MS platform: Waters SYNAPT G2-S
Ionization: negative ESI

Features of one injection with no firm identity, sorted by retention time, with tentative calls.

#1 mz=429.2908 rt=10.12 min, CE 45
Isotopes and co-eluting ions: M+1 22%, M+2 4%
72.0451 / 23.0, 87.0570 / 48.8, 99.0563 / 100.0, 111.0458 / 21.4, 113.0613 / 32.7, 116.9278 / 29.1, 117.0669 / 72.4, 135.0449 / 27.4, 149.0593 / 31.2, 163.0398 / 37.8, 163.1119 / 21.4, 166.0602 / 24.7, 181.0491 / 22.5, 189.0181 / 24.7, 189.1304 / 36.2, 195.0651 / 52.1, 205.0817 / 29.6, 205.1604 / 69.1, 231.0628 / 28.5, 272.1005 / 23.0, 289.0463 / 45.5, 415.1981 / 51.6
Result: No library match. No formula scored well. Small ions: 87.0570 C3H7N2O-, 72.0451 C3H6NO-.

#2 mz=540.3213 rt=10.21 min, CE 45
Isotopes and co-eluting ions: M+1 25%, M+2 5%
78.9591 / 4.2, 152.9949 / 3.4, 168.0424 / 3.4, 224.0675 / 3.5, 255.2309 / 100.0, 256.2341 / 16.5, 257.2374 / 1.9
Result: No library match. Candidate ion formulas, none certain: C25H52NO7P2- (100% of fragment height). If C25H52NO7P2-: assigned ions: 255.2309 C16H31O2-, 78.9591 O3P-.

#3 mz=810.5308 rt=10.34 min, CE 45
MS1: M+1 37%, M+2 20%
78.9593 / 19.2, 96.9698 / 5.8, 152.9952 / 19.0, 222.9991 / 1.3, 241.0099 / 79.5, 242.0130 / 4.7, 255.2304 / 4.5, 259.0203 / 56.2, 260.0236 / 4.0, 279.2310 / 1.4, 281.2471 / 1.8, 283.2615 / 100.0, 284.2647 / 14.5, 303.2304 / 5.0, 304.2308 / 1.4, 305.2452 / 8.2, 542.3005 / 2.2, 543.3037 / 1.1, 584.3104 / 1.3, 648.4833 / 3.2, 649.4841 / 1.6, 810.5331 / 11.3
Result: Tentative composition C44H77NO10P-. (p = 0.71).
Peak formulas, by exact mass: m/z 810.5331 precursor; m/z 303.2304 C20H31O2-; m/z 241.0099 C6H10O8P-; m/z 152.9952 C3H6O5P-; m/z 96.9698 H2O4P-; m/z 78.9593 O3P-

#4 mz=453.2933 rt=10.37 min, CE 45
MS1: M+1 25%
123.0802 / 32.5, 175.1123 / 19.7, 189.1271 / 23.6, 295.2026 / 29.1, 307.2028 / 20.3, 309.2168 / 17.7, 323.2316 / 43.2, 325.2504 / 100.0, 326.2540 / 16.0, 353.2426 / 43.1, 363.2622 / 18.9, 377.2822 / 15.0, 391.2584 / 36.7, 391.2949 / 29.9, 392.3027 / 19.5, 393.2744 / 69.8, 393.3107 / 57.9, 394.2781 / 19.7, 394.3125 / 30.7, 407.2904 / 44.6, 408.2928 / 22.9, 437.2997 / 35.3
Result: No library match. No formula scored well. Neutral losses: CH2O2 to 407.2904, C2H4O2 to 393.2744.

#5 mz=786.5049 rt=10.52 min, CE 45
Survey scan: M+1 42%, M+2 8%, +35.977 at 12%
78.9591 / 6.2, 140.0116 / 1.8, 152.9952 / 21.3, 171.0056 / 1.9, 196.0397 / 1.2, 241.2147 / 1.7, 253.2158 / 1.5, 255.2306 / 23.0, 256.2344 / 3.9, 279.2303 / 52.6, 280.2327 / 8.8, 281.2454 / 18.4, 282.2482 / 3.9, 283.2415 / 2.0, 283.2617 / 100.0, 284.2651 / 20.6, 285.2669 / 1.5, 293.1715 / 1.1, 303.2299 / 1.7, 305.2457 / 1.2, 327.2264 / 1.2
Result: Tentative composition C45H73NO8P-.

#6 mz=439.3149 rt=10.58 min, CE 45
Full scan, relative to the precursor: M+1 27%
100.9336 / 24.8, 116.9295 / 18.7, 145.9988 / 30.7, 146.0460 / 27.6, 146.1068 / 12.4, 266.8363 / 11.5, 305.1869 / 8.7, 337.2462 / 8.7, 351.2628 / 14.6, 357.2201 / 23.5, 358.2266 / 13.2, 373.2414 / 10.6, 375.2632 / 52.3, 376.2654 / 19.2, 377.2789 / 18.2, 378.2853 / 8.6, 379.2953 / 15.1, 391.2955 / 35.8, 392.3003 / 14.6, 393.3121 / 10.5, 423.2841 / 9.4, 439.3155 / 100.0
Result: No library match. No formula scored well. Neutral losses: CH2O2 to 393.3121, C2H4O2 to 379.2953.

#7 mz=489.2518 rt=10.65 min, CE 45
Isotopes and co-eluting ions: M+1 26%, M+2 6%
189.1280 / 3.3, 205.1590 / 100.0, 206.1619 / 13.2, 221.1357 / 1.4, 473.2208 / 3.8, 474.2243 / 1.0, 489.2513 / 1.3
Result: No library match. Candidate ion formulas, none certain: C28H33N4O4- (100% of fragment height).

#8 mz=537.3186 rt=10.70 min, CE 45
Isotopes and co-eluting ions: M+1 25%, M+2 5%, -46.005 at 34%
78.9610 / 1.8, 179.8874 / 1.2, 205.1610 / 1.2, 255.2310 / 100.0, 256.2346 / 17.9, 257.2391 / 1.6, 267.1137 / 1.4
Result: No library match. Candidate ion formulas, none certain: C26H50O9P- (88% of fragment height).

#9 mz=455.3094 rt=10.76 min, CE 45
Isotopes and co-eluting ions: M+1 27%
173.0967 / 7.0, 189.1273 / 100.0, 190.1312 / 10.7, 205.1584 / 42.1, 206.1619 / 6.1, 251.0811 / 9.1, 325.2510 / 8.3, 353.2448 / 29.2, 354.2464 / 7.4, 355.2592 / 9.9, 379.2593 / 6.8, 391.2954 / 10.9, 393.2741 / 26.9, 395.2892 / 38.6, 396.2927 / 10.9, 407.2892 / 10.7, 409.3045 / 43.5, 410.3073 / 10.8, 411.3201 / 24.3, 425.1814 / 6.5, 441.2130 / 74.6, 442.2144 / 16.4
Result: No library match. No formula scored well. Neutral losses: CO2 to 411.3201, CH2O2 to 409.3045, C2H4O2 to 395.2892, CH2O2 + H2O to 391.2954.

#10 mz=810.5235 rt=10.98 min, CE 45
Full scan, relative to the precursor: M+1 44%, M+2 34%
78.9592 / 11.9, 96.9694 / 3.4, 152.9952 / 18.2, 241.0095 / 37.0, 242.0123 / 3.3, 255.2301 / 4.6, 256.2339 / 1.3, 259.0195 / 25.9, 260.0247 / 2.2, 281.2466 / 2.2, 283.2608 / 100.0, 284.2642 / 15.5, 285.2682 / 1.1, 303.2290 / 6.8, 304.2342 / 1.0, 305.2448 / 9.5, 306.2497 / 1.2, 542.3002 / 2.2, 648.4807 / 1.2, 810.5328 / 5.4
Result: Tentative composition C44H77NO10P-.

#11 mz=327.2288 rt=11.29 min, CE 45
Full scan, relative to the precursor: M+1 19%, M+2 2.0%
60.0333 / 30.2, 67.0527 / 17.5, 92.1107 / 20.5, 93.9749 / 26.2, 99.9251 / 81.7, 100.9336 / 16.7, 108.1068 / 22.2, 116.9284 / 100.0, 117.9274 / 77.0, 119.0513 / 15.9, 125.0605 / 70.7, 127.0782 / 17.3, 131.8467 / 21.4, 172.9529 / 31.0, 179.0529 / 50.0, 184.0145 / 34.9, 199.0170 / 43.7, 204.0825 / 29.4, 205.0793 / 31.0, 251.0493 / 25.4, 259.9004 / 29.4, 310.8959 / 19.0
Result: Tentative composition C15H36O5P-. May be an in-source fragment. Some main peaks are unassigned, so the spectrum may be mixed.

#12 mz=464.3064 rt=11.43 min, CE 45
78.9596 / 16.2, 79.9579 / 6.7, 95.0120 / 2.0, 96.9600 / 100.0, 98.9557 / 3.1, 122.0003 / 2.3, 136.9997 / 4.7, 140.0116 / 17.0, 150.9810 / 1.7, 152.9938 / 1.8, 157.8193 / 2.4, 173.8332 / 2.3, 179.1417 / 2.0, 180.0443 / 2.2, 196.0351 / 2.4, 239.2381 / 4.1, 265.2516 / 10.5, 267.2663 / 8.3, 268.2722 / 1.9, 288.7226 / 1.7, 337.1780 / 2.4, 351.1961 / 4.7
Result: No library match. Candidate ion formulas, none certain: C23H46NO6S- (53% of fragment height).

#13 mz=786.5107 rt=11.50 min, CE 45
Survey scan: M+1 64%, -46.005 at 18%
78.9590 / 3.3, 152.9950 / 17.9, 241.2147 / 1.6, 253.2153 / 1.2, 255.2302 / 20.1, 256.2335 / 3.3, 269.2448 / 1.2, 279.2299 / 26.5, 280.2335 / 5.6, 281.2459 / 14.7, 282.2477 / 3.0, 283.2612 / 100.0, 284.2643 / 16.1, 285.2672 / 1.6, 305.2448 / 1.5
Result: Tentative composition C45H73NO8P-. Some main peaks are unassigned, so the spectrum may be mixed.

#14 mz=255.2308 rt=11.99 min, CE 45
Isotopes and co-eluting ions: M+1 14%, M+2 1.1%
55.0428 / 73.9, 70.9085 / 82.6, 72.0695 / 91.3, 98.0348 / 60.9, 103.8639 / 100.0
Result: Tentative composition C16H31O2-. May be an in-source fragment. Some main peaks are unassigned, so the spectrum may be mixed.

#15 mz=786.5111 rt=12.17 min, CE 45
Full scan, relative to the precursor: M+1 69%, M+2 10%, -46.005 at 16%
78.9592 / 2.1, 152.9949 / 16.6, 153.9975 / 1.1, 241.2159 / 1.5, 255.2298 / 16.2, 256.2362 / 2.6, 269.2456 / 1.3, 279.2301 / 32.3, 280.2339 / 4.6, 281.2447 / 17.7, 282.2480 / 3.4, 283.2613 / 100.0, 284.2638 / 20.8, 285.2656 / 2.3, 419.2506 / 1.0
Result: Tentative composition C45H73NO8P-. Some main peaks are unassigned, so the spectrum may be mixed.

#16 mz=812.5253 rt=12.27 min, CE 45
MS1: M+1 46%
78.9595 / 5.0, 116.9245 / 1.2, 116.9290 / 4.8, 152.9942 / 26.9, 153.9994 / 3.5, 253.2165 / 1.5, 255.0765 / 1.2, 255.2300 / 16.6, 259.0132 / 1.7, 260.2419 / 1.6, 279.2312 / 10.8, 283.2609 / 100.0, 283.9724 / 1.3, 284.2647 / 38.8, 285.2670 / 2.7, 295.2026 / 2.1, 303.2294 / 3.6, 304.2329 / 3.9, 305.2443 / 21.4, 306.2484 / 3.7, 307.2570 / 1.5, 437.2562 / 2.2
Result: Tentative composition C45H76NNaO8P-. This ion alone may not settle the call. Some main peaks are unassigned, so the spectrum may be mixed.

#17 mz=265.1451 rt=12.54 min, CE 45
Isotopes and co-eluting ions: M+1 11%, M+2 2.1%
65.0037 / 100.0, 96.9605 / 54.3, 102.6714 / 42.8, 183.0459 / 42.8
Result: Tentative composition C15H21O4-. Some main peaks are unassigned, so the spectrum may be mixed.

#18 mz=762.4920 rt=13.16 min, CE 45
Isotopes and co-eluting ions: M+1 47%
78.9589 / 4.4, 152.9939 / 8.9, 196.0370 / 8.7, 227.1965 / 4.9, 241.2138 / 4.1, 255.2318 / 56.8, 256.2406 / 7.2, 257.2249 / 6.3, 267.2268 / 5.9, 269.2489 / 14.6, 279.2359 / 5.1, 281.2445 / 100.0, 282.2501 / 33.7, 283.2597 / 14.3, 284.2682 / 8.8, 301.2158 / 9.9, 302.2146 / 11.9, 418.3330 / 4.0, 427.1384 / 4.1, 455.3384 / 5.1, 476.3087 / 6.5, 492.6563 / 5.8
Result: Tentative composition C39H73NO11P-. (p = 0.62).
Peak formulas, by exact mass: m/z 455.3384 C26H47O6-; m/z 427.1384 C16H28O11P-; m/z 302.2146 C19H28NO2-; m/z 301.2158 C20H29O2-; m/z 269.2489 C17H33O2-; m/z 255.2318 C16H31O2-; m/z 196.0370 C5H11NO5P-; m/z 78.9589 O3P-

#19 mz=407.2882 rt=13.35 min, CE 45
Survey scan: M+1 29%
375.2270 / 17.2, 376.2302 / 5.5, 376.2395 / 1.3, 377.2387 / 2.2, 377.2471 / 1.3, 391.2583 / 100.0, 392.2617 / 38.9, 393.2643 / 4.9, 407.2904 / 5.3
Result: Tentative composition C28H40P-. (p = 0.52).
Structure candidates for C28H41P [M-H]-, most likely first: 2,4,6,8-tetratert-butyl-5H-benzo[b]phosphindole, CC(C)(C)c1cc(C(C)(C)C)c2[pH]c3c(C(C)(C)C)cc(C(C)(C)C)cc3c2c1: 0.11; none of these: 0.89
Peak formulas, by exact mass: m/z 407.2904 precursor; m/z 391.2583 C27H36P- (CH4 lost)

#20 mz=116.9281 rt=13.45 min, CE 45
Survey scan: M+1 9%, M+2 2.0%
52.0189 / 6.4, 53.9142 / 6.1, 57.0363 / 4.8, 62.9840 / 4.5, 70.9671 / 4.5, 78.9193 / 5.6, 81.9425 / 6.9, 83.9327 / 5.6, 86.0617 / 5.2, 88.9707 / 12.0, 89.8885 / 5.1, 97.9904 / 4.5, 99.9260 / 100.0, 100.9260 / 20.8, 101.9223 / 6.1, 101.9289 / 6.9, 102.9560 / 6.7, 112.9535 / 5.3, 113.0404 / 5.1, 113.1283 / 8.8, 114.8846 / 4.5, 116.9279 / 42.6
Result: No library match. No formula scored well.

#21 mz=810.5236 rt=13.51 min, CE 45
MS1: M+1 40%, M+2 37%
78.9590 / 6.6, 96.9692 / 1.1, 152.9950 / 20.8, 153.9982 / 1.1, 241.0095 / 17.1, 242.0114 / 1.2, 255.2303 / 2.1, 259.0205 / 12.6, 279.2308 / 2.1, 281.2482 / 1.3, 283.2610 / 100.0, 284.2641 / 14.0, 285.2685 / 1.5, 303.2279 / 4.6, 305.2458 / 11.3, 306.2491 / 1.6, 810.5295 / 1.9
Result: Tentative composition C44H77NO10P-. Some main peaks are unassigned, so the spectrum may be mixed.

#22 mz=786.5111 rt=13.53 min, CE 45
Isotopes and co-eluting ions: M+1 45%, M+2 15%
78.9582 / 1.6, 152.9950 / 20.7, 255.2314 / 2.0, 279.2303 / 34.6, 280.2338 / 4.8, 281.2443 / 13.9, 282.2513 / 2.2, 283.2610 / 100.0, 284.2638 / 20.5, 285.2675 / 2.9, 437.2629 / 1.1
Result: Tentative composition C45H73NO8P-. Some main peaks are unassigned, so the spectrum may be mixed.
